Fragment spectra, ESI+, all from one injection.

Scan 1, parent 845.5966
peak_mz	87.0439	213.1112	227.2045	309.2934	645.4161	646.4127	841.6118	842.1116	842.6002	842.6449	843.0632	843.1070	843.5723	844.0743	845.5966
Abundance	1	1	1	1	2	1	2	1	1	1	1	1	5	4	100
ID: Tentative composition C44H86NaO13+. A better scan would help confirm this. RT = 521 s

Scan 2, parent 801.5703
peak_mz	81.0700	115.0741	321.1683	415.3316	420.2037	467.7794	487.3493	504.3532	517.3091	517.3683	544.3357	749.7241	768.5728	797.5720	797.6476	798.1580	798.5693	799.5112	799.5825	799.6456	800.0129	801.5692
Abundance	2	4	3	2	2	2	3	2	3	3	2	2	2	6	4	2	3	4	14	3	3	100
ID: Tentative composition C42H82NaO12+. A better scan would help confirm this. RT = 522 s

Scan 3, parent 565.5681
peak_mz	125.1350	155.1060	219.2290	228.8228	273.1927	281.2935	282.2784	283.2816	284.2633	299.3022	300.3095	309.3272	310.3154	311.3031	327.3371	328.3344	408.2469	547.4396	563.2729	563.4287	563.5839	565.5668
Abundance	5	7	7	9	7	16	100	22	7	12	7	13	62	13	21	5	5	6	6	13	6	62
label	-	C9H15O2+	-	-	-	C18H37N2+	C18H36NO+	-	-	-	-	C20H41N2+	-	-	C20H43N2O+	-	-	-	-	-	-	precursor
ID: Tentative composition C36H73N2O2+. Estimated probability 0.54. RT = 523 s.
Possible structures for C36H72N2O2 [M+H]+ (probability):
N-[2-(hexadecanoylamino)ethyl]octadecanamide, CCCCCCCCCCCCCCCCCC(=O)NCCNC(=O)CCCCCCCCCCCCCCC, p=22%
other, p=78%

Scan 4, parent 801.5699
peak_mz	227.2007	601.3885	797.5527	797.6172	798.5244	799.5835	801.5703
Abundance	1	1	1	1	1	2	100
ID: Tentative composition C42H82NaO12+. A better scan would help confirm this. RT = 523 s

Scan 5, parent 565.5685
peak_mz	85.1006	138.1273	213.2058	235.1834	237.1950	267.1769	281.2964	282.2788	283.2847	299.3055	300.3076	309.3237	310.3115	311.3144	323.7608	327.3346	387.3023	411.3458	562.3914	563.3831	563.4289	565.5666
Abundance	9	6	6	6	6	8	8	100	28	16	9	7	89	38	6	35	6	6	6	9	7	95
label	C6H13+	C9H16N+	-	-	C14H25N2O+	-	-	C18H36NO+	-	C18H39N2O+	-	-	C20H40NO+	-	-	-	-	-	-	-	-	precursor
ID: [M+H]+ of C36H72N2O2; a weak lead is N-[2-(hexadecanoylamino)ethyl]octadecanamide, CCCCCCCCCCCCCCCCCC(=O)NCCNC(=O)CCCCCCCCCCCCCCC or something close to it. A better scan would help confirm this. Estimated probability 0.65. RT = 523 s.
Possible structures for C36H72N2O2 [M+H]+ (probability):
N-[2-(hexadecanoylamino)ethyl]octadecanamide, CCCCCCCCCCCCCCCCCC(=O)NCCNC(=O)CCCCCCCCCCCCCCC, p=65%
other, p=35%

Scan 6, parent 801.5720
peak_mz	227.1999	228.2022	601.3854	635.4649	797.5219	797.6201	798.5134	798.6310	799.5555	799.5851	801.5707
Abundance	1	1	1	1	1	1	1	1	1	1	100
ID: Tentative composition C42H82NaO12+. A better scan would help confirm this. RT = 524 s

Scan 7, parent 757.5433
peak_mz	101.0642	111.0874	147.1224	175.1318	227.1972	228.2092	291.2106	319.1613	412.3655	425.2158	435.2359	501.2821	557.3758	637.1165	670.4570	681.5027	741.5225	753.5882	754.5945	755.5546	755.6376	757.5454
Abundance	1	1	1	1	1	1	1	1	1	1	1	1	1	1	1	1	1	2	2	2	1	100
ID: Tentative composition C40H78NaO11+. This ion alone may not settle the call. RT = 525 s

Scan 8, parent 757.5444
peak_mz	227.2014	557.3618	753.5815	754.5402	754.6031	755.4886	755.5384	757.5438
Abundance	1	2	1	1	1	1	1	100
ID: Tentative composition C40H78NaO11+. This ion alone may not settle the call. RT = 526 s

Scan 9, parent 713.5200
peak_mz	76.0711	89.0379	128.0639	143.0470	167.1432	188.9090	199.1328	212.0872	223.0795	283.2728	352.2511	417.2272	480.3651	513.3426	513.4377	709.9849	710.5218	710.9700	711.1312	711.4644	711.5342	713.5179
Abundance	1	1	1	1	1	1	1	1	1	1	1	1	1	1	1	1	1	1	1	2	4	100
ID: Low-mass fragments fit 167.1432 C11H19O+, 89.0379 C7H5+. Formula: undetermined. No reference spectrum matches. RT = 530 s

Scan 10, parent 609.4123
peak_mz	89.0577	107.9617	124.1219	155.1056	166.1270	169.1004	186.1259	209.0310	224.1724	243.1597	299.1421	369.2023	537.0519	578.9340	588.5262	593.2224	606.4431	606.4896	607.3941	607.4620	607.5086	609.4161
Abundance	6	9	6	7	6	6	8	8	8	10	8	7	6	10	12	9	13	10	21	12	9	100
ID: Low-mass fragments fit 169.1004 C13H13+. Formula: undetermined. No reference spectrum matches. RT = 537 s

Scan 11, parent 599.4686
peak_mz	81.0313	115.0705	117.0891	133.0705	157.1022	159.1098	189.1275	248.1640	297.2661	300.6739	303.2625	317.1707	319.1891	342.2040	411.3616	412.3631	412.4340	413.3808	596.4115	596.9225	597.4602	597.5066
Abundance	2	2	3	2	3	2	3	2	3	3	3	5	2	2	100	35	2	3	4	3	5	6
label	-	-	-	-	-	-	-	-	-	-	-	-	-	-	C29H47O+	-	-	-	-	-	-	-
ID: Composition C38H63O5+; not identified further. A better scan would help confirm this. Estimated probability 0.91. RT = 538 s

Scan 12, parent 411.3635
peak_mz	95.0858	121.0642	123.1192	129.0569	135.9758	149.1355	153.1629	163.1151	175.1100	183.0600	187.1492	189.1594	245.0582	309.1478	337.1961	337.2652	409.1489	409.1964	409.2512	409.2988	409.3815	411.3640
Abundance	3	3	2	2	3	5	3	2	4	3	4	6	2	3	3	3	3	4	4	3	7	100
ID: Tentative composition C29H47O+. A better scan would help confirm this. RT = 539 s

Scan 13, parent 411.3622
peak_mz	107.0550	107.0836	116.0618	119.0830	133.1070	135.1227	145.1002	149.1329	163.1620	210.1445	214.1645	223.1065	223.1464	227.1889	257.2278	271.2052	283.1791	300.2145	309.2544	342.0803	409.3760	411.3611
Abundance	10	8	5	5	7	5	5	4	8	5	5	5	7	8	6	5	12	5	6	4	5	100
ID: Tentative composition C29H47O+. A better scan would help confirm this. RT = 540 s

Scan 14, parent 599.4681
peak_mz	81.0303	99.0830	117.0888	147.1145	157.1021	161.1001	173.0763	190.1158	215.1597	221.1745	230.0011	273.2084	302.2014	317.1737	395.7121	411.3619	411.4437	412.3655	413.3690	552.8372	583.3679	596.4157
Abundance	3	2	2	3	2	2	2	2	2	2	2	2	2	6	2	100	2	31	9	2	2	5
label	-	-	-	-	-	-	-	-	-	-	-	-	-	C19H25O4+	-	C29H47O+	-	-	-	-	-	-
ID: Composition C38H63O5+; not identified further. A better scan would help confirm this. Estimated probability 0.92. RT = 541 s

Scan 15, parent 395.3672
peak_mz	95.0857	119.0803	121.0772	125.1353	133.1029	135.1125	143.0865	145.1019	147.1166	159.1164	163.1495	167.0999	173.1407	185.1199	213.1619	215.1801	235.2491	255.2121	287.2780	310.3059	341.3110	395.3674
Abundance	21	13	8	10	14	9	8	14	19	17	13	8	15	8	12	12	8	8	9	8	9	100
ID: Tentative composition C29H47+. RT = 544 s

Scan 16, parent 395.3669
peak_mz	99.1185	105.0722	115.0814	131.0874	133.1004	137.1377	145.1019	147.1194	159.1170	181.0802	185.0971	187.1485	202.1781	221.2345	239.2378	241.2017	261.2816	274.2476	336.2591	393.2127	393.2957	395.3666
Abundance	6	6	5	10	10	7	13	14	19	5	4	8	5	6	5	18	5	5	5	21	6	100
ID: Tentative composition C29H47+. A better scan would help confirm this. RT = 545 s

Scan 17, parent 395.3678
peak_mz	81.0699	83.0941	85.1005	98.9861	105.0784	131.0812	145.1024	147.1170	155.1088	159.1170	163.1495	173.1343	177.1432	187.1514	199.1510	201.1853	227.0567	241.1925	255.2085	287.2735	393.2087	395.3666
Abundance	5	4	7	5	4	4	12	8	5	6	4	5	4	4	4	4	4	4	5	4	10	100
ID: Composition C29H47+; not identified further. A better scan would help confirm this. RT = 546 s

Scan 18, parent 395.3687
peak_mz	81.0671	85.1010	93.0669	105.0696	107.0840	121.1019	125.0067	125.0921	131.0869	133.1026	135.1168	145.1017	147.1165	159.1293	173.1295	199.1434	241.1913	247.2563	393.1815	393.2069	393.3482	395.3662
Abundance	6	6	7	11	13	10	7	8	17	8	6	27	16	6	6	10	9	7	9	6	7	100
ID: Tentative composition C29H47+. A better scan would help confirm this. RT = 547 s

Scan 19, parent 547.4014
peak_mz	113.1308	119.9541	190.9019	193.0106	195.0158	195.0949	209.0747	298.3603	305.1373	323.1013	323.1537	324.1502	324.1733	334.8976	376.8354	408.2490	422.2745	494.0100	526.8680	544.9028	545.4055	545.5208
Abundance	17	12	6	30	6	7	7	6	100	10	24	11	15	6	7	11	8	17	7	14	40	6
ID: Composition C33H55O6+; not identified further. A better scan would help confirm this. Much of the strong signal is not assigned to this ion. RT = 577 s

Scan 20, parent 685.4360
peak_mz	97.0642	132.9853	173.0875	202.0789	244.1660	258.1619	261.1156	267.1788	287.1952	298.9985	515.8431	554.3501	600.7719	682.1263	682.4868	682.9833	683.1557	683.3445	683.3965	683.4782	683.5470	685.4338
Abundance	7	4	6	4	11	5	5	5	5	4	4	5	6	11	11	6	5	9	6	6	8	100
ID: Composition C42H63NaO4P+; not identified further. This ion alone may not settle the call. RT = 598 s

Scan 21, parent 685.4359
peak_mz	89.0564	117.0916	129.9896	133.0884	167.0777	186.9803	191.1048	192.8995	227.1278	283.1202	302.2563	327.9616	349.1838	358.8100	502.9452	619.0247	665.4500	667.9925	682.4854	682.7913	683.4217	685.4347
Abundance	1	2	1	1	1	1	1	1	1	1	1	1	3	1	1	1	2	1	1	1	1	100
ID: Composition C42H63NaO4P+; not identified further. This ion alone may not settle the call. RT = 599 s

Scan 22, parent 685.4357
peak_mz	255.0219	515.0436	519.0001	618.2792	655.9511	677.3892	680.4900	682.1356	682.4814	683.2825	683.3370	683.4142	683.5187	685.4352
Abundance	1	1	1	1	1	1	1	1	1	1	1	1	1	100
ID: Composition C42H63NaO4P+; not identified further. This ion alone may not settle the call. RT = 600 s
